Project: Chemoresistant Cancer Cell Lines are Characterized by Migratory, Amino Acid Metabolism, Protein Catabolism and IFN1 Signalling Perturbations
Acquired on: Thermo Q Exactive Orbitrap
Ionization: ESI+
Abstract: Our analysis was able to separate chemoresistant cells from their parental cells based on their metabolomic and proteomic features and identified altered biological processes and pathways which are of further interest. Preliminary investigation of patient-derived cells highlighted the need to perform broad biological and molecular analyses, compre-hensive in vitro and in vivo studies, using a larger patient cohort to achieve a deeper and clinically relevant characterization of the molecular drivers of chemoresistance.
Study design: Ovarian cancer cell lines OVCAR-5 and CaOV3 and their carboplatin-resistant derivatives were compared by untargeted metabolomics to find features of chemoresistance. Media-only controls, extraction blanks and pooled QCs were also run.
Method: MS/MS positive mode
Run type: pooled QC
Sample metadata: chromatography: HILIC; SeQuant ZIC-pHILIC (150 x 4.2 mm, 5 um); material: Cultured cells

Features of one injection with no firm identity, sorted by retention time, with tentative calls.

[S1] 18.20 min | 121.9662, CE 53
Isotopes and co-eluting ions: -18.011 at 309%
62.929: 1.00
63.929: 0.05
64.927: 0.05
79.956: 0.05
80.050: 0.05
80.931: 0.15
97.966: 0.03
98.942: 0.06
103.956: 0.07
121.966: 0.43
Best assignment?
Likely inorganic or metal-containing ion. Estimated probability 0.80.

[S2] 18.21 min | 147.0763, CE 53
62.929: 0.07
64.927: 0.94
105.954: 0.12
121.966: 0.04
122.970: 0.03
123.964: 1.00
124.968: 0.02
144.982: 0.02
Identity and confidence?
Best ion formula, uncertain: C5H11N2O3+. The call may need more than this one scan. Some main peaks are unassigned, so the spectrum may be mixed. The spectrum may be mixed.

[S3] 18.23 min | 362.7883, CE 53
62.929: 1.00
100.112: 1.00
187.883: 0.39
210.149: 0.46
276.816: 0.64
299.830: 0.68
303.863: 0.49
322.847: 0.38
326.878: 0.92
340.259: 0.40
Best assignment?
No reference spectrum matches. No confident formula. Small ions: 100.112 C6H14N+. The spectrum may be mixed.

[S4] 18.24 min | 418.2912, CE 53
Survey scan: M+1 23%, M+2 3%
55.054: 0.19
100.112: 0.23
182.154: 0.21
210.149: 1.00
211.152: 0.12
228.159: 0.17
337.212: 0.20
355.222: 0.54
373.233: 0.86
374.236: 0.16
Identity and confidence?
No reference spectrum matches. Ranked ion formulas (unconfirmed): C20H40N3O6+, score 0.69. The first would be C20H39N3O6 as [M+H]+. Under C20H40N3O6+: assigned ions: 373.233 C18H33N2O6+, 355.222 C18H31N2O5+, 337.212 C18H29N2O4+, 228.159 C12H22NO3+, 210.149 C12H20NO2+, 182.154 C11H20NO+, 100.112 C6H14N+, 55.054 C4H7+. Precursor loses C2H7N to 373.233.

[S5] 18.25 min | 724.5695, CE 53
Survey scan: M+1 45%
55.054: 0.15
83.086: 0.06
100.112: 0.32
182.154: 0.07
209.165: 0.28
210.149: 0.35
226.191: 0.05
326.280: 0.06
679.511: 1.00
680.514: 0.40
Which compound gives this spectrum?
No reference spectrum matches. No confident formula. Precursor loses C2H7N to 679.511. Small ions: 100.112 C6H14N+, 83.086 C6H11+, 55.054 C4H7+.

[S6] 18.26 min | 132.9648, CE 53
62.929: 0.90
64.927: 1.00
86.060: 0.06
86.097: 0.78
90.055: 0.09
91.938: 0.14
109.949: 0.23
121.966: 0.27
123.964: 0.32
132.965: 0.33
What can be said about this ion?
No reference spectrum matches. No confident formula.

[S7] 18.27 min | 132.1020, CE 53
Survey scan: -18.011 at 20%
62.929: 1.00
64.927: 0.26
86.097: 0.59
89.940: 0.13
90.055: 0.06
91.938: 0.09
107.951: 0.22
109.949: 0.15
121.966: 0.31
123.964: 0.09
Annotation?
Ion C6H14NO2+, likely [M+H]+ of C6H13NO2; structure open. Some main peaks are unassigned, so the spectrum may be mixed.

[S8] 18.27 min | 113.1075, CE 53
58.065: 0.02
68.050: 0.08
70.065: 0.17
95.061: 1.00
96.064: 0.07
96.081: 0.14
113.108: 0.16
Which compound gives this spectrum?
Best ion formula, uncertain: C6H13N2+. This ion alone may not settle the call. Some main peaks are unassigned, so the spectrum may be mixed.

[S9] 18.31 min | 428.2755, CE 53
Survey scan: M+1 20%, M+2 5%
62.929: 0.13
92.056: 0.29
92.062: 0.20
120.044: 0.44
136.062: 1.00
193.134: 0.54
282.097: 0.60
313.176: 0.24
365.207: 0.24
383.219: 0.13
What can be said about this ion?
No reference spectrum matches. No confident formula. Precursor loses C2H7N to 383.219. Small ions: 136.062 C5H6N5+. Possible markers: 136.062 (protonated adenine).

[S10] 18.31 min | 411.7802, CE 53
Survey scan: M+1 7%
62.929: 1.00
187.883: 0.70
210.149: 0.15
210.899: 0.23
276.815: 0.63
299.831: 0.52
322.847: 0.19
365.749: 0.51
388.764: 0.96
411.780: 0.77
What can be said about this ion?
Likely inorganic or metal-containing ion. Estimated probability 0.80.

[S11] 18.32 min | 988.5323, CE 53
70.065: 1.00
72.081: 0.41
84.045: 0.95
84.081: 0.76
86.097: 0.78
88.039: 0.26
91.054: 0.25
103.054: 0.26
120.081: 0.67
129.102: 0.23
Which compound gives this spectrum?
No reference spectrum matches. No confident formula. Small ions: 129.102 C6H13N2O+, 120.081 C8H10N+, 103.054 C8H7+, 91.054 C7H7+, 88.039 C3H6NO2+, 86.097 C5H12N+, 84.081 C5H10N+, 84.045 C4H6NO+, 72.081 C4H10N+, 70.065 C4H8N+. Possible markers: 120.081 (phenylalanine immonium), 91.054 (benzyl or tropylium), 86.097 (leucine or isoleucine immonium). The spectrum may be mixed.

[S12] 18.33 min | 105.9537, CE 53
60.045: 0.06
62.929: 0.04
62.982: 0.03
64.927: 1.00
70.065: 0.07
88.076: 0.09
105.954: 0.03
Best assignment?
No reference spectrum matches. No confident formula.

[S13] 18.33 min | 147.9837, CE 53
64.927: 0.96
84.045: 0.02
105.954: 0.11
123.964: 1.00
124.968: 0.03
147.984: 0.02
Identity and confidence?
Likely inorganic or metal-containing ion. Estimated probability 0.80.

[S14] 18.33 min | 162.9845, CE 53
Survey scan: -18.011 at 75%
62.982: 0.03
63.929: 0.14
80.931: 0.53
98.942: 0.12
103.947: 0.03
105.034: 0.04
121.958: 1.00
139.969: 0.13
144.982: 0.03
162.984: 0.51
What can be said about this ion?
Likely inorganic or metal-containing ion. Estimated probability 0.80.

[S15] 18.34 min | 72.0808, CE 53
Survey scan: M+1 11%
53.039: 0.01
55.054: 0.21 [C4H7+]
56.050: 0.03 [C3H6N+]
56.058: 0.01
57.058: 0.17
72.081: 1.00 [C4H10N+ (precursor)]
Annotation?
Ion C4H10N+, likely [M+H]+ of C4H9N; structure open. Estimated probability 0.85.

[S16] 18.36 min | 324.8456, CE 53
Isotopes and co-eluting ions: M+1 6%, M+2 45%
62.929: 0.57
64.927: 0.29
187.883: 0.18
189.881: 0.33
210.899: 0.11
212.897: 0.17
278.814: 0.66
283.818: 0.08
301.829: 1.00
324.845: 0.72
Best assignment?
Likely inorganic or metal-containing ion. Estimated probability 0.80.

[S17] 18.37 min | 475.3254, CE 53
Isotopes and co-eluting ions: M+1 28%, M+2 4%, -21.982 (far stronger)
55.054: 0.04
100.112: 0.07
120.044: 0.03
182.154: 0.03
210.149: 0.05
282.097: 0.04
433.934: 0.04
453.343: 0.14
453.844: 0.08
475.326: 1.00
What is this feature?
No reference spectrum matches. No confident formula. Small ions: 100.112 C6H14N+, 55.054 C4H7+.

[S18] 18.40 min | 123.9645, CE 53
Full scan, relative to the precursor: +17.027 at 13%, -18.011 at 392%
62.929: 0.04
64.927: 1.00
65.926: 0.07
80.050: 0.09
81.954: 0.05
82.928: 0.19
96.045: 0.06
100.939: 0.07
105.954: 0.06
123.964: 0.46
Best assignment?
Likely inorganic or metal-containing ion. Estimated probability 0.80.

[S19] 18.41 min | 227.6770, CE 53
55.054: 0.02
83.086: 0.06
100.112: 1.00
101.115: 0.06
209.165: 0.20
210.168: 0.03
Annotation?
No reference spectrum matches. No confident formula. The spectrum may be mixed.

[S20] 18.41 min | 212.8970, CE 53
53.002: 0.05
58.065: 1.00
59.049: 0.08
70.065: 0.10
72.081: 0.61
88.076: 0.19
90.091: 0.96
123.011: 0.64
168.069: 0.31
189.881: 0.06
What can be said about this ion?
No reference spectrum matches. No confident formula. The spectrum may be mixed.

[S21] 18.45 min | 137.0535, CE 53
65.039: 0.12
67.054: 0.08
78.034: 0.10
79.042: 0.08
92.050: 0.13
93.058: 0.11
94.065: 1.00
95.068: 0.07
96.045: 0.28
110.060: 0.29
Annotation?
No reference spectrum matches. No confident formula. The spectrum may be mixed.

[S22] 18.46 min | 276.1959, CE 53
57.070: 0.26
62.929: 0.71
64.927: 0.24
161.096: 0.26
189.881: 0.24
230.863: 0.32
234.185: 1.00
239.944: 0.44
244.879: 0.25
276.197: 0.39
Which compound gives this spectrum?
Ion C17H26NO2+, likely [M+H]+ of C17H25NO2; structure open. Some main peaks are unassigned, so the spectrum may be mixed. The spectrum may be mixed.

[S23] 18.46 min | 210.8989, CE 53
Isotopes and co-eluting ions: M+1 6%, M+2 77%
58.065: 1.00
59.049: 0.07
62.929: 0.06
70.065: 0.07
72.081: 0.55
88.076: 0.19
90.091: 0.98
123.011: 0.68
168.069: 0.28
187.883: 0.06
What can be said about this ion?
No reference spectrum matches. No confident formula.

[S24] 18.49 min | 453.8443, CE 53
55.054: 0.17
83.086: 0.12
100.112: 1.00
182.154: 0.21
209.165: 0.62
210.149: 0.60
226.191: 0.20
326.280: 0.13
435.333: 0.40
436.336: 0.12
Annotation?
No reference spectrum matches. No confident formula. Small ions: 100.112 C6H14N+, 83.086 C6H11+, 55.054 C4H7+. The spectrum may be mixed.

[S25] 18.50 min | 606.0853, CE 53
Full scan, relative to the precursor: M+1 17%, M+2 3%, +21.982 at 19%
97.029: 0.04
110.035: 0.07 [C4H4N3O+]
128.046: 0.03
135.030: 0.05 [C5H3N4O+]
152.057: 1.00 [C5H6N5O+]
153.041: 0.19 [C5H5N4O2+]
153.061: 0.04
444.032: 0.15 [C10H16N5O11P2+]
445.034: 0.02
What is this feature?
[M+H]+ of C16H25N5O16P2; a weak lead is Nc1nc2c(ncn2C2OC(COP(=O)(O)OP(=O)(O)OCC3OC(O)C(O)C(O)C3O)C(O)C2O)c(=O)[nH]1 or something close to it. Class: Purine nucleotides. Estimated probability 0.51.
Candidates for C16H25N5O16P2 [M+H]+, with the chance of each: Guanosine diphosphate mannose, Nc1nc2c(ncn2C2OC(COP(=O)(O)OP(=O)(O)OC3OC(CO)C(O)C(O)C3O)C(O)C2O)c(=O)[nH]1 25% | Nc1nc2c(ncn2C2OC(COP(=O)(OC(CO)C(O)C(O)C(O)C=O)OP(=O)(O)O)C(O)C2O)c(=O)[nH]1 8% | Nc1nc2c(ncn2C2OC(COP(=O)(O)OP(=O)(O)OCC3OC(O)C(O)C(O)C3O)C(O)C2O)c(=O)[nH]1 3% | N=c1nc(O)c2ncn(C3OC(COP(=O)(O)OP(=O)(O)OC4(CO)OCC(O)C(O)C4O)C(O)C3O)c2[nH]1 3% | not listed 61%

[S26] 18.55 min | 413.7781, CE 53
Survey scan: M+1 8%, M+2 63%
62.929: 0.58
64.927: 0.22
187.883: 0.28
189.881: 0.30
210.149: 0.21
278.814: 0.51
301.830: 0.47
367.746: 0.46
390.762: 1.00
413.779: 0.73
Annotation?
Likely inorganic or metal-containing ion. Estimated probability 0.80.

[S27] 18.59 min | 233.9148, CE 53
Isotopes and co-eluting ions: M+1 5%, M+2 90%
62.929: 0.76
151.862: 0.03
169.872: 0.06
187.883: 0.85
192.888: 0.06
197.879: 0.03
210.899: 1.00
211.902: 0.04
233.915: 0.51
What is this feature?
Likely inorganic or metal-containing ion. Estimated probability 0.80.

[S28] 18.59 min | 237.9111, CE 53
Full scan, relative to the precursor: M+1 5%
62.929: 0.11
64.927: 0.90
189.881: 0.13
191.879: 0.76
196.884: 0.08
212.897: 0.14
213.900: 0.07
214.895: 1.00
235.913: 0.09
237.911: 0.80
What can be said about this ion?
Likely inorganic or metal-containing ion. Estimated probability 0.80.

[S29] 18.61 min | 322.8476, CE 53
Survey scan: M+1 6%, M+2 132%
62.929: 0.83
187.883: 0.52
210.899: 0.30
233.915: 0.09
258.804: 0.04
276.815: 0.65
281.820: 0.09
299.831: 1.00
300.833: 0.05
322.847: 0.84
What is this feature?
Likely inorganic or metal-containing ion. Estimated probability 0.80.

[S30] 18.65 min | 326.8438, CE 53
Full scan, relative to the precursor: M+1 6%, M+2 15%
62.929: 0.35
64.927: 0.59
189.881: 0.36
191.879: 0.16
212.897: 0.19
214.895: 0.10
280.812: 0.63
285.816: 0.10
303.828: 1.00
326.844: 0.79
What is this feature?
Likely inorganic or metal-containing ion. Estimated probability 0.80.

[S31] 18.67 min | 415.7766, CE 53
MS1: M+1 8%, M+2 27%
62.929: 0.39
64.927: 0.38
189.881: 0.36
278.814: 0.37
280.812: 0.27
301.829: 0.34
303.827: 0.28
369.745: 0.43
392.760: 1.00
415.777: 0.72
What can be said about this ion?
Likely inorganic or metal-containing ion. Estimated probability 0.80.

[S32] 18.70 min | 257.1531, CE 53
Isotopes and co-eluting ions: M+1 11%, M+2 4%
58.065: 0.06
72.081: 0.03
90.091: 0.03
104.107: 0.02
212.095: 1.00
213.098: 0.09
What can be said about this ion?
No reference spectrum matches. No confident formula. Precursor loses C2H7N to 212.095. Small ions: 58.065 C3H8N+.

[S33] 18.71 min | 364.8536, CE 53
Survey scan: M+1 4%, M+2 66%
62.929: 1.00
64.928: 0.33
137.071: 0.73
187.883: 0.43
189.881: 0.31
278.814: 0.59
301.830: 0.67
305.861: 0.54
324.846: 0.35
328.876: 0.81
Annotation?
Likely inorganic or metal-containing ion. Estimated probability 0.80.

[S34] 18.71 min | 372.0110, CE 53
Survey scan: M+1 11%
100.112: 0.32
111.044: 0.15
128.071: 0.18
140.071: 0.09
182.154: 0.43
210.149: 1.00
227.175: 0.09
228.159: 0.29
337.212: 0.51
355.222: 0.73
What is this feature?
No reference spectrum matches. No confident formula. Small ions: 140.071 C7H10NO2+, 128.071 C6H10NO2+, 111.044 C6H7O2+, 100.112 C6H14N+.
